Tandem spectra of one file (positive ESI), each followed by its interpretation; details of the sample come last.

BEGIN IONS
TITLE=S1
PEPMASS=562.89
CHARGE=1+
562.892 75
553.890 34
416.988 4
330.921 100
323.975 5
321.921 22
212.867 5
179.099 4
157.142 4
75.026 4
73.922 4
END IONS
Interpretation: Reads as inorganic or metal-containing ion. Eluted at 11 s.

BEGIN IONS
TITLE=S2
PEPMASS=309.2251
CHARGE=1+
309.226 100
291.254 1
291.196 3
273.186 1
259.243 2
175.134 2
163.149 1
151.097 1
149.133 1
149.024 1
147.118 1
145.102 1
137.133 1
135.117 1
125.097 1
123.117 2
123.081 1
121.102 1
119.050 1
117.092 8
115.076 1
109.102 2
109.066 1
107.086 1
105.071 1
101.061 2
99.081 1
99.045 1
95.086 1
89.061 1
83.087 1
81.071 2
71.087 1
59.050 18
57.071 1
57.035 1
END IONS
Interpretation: Fragments with one fitting formula: 149.133 C11H17+, 135.117 C10H15+, 123.117 C9H15+, 123.081 C8H11O+, 121.102 C9H13+, 109.102 C8H13+, 101.061 C5H9O2+, 99.081 C6H11O+, 95.086 C7H11+, 89.061 C4H9O2+, 81.071 C6H9+, 59.050 C3H7O+, 57.035 C3H5O+. Formula: undetermined. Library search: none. Eluted at 79 s.

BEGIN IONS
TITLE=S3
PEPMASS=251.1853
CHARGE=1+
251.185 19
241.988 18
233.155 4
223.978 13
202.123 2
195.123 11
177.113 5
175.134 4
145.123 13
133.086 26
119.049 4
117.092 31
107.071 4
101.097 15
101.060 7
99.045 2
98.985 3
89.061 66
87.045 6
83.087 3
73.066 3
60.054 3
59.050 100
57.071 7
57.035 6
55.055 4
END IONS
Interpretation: Fragments with one fitting formula: 133.086 C6H13O3+, 117.092 C6H13O2+, 101.097 C6H13O+, 89.061 C4H9O2+, 59.050 C3H7O+, 57.071 C4H9+. Formula: undetermined. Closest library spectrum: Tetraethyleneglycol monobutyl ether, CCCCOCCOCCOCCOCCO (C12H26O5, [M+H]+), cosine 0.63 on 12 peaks; too weak to name it. Eluted at 80 s.

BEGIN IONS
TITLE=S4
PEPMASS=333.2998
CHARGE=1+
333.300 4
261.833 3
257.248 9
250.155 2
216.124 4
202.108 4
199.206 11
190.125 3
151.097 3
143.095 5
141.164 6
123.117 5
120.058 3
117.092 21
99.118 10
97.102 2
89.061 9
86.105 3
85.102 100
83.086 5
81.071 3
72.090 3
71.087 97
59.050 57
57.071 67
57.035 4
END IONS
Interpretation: Fragments with one fitting formula: 141.164 C10H21+, 123.117 C9H15+, 117.092 C6H13O2+, 99.118 C7H15+, 89.061 C4H9O2+, 85.102 C6H13+, 83.086 C6H11+, 71.087 C5H11+, 59.050 C3H7O+. Formula: undetermined. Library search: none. Eluted at 73 s.

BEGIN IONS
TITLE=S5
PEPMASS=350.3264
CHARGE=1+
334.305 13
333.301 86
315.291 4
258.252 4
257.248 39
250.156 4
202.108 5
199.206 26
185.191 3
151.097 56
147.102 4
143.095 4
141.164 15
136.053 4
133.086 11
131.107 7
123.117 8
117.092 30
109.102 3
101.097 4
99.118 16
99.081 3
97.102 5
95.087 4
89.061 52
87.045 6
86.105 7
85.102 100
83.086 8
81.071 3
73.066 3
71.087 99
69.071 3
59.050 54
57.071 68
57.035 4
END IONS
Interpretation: Fragments with one fitting formula: 141.164 C10H21+, 123.117 C9H15+, 117.092 C6H13O2+, 99.118 C7H15+, 89.061 C4H9O2+, 87.045 C4H7O2+, 85.102 C6H13+, 83.086 C6H11+, 71.087 C5H11+, 59.050 C3H7O+. Formula: undetermined. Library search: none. Eluted at 74 s.

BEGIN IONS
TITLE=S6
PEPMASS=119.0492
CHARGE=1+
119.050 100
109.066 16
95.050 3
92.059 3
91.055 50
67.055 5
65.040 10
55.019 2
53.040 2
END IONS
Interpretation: Fragments with one fitting formula: 95.050 C6H7O+, 91.055 C7H7+, 65.040 C5H5+. Formula: undetermined. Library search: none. Eluted at 81 s.

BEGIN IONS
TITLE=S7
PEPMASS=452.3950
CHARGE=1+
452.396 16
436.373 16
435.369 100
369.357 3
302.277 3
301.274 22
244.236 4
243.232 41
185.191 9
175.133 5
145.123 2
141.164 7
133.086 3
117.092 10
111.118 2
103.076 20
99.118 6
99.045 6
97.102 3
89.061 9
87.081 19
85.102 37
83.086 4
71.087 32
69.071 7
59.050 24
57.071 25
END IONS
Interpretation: Fragments with one fitting formula: 141.164 C10H21+, 117.092 C6H13O2+, 103.076 C5H11O2+, 99.118 C7H15+, 99.045 C5H7O2+, 89.061 C4H9O2+, 87.081 C5H11O+, 85.102 C6H13+, 71.087 C5H11+, 69.071 C5H9+, 59.050 C3H7O+, 57.071 C4H9+. Formula: undetermined. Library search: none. Eluted at 72 s.

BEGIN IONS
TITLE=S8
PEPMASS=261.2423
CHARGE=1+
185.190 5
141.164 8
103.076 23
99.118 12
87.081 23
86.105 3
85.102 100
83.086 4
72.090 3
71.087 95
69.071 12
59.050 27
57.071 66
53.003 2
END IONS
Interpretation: Fragments with one fitting formula: 141.164 C10H21+, 103.076 C5H11O2+, 99.118 C7H15+, 87.081 C5H11O+, 85.102 C6H13+, 71.087 C5H11+. Formula: undetermined. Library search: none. Eluted at 75 s.

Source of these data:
Organism or sample type: Avena barbata
Acquired on: Q Exactive
Preparation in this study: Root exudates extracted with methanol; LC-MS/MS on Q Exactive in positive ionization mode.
Material: root exudate
Setting: hydroponic culture
Extract: methanol
Time: 6 weeks
Method: positive mode, MS/MS, Q Exactive
Study: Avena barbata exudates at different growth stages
Tags: Plant exudates, LCMS, Avena
MassIVE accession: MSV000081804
